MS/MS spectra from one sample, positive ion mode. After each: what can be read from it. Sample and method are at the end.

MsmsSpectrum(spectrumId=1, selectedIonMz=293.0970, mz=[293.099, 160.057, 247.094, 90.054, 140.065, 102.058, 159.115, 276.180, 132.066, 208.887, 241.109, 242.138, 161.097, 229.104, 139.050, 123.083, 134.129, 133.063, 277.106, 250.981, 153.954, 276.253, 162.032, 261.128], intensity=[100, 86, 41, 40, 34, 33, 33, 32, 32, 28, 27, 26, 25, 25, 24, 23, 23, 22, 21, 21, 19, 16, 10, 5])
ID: Best ion formula, uncertain: C10H17N2O8+. Retention 0.8 min.

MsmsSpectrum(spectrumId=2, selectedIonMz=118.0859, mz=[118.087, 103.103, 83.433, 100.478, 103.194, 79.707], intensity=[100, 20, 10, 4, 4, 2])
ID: Best ion formula, uncertain: C5H12NO2+. This scan alone may not settle the call. Retention 0.8 min.

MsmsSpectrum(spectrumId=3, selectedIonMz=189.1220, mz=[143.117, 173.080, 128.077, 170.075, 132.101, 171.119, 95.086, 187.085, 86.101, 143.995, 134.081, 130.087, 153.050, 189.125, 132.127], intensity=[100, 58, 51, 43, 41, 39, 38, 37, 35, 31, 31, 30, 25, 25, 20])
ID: The ion is C8H17N2O3+. This scan alone may not settle the call. Some main peaks are unassigned, so the spectrum may be mixed. Retention 0.8 min.

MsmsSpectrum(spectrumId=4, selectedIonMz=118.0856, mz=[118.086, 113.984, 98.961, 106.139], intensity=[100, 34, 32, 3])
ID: Best ion formula, uncertain: C5H12NO2+. Retention 0.9 min.

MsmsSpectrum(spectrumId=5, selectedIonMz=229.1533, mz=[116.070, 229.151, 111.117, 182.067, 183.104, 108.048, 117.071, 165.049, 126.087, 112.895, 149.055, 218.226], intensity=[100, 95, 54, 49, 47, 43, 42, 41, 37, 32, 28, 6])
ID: Small ions: 116.070 C5H10NO2+, 111.117 C8H15+. Retention 0.9 min.

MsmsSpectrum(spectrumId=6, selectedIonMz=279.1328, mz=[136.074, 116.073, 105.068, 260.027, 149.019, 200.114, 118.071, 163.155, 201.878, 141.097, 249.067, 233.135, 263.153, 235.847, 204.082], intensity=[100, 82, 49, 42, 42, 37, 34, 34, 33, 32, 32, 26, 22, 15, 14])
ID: Best ion formula, uncertain: C14H19N2O4+. This spectrum alone may not be enough to confirm it. Some main peaks are unassigned, so the spectrum may be mixed. Retention 0.9 min.

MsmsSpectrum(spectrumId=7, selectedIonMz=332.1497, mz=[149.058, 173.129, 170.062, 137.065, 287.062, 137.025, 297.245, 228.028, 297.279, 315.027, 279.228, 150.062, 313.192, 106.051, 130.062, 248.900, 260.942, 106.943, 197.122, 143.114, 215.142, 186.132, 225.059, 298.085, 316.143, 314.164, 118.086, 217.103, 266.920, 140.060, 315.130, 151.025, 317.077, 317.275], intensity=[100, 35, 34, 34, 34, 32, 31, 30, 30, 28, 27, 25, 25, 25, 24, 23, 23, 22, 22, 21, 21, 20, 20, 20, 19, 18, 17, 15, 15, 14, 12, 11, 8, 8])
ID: Best ion formula, uncertain: C18H22NO5+. This scan alone may not settle the call. Some main peaks are unassigned, so the spectrum may be mixed. Retention 0.9 min.

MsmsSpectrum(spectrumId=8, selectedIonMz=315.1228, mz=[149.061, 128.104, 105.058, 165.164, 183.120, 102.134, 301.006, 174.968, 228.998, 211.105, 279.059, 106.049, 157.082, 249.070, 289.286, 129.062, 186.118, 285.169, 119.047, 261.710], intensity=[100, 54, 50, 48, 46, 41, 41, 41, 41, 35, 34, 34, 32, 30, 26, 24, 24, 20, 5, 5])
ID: Small ions: 106.049 C3H8NO3+. Retention 0.9 min.

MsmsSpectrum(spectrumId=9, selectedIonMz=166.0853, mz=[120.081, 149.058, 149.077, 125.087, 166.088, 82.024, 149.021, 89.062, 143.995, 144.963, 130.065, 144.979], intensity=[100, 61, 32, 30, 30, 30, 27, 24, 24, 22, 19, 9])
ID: [M+H]+ of C9H11NO2; best candidate, uncertain: Phenylalanine, NC(Cc1ccccc1)C(=O)O. Retention 1.0 min.

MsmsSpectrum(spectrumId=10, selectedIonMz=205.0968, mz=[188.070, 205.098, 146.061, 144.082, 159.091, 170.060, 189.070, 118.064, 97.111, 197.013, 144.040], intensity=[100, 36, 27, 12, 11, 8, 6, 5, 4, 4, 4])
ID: [M+H]+ of C11H12N2O2; best candidate, uncertain: Tryptophan, NC(Cc1c[nH]c2ccccc12)C(=O)O. Likely class: Indoles and derivatives. This scan alone may not settle the call. Confidence 0.60. Retention 1.0 min.
Annotated peaks: 205.098: C11H13N2O2+ precursor; 188.070: C11H10NO2+ (NH3 lost); 170.060: C11H8NO+ (H2O + NH3 lost); 159.091: C10H11N2+ (CH2O2 lost); 144.082: C10H10N+ (CH3NO2 lost); 118.064: C8H8N+ (C3H5NO2 lost)
Possible structures for C11H12N2O2 [M+H]+ (probability): 60% Tryptophan, NC(Cc1c[nH]c2ccccc12)C(=O)O; 16% 2-(1H-indol-3-ylmethylamino)acetic acid, O=C(O)CNCc1c[nH]c2ccccc12; 24% not listed

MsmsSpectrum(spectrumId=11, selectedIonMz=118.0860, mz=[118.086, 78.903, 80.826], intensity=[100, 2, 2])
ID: Best ion formula, uncertain: C5H12NO2+. This scan alone may not settle the call. Retention 1.0 min.

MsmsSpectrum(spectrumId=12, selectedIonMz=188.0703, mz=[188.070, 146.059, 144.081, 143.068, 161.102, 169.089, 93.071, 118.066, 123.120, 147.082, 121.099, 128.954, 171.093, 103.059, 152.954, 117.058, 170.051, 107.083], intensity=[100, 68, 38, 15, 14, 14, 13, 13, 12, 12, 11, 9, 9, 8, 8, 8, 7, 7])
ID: The ion is C11H10NO2+. Retention 1.0 min.

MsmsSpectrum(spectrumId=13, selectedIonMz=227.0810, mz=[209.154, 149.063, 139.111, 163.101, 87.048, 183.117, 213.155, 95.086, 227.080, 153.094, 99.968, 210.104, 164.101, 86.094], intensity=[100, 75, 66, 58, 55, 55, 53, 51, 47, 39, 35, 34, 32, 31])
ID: Best ion formula, uncertain: C11H12N2NaO2+. Another ion of the same compound would help confirm this. Some main peaks are unassigned, so the spectrum may be mixed. Retention 1.0 min.

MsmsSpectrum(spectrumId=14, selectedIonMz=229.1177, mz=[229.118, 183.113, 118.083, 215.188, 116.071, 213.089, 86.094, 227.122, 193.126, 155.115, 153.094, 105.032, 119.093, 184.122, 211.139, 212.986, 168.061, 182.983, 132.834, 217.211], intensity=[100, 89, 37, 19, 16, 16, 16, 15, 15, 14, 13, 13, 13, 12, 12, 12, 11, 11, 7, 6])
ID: [M+H]+ of C10H16N2O4; a weak lead is Pyroglutamylvaline, CC(C)C(NC(=O)C1CCC(=O)N1)C(=O)O or something close to it. Retention 1.1 min.

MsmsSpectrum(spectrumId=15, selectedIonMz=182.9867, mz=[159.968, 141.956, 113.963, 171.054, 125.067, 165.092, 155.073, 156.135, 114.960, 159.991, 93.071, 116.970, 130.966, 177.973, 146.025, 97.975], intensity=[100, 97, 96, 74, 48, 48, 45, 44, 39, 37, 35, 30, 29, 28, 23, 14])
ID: Likely inorganic or metal-containing ion. This scan alone may not settle the call. Confidence 0.75. Retention 1.2 min.

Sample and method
Organism or sample type: Homo sapiens
Acquired on: maXis
Run details: material: skin swab, Face; method: C18 positive ESI, maXis Q-TOF; clinical group: healthy; treatment: personal products resumed; time: week 9
Dataset: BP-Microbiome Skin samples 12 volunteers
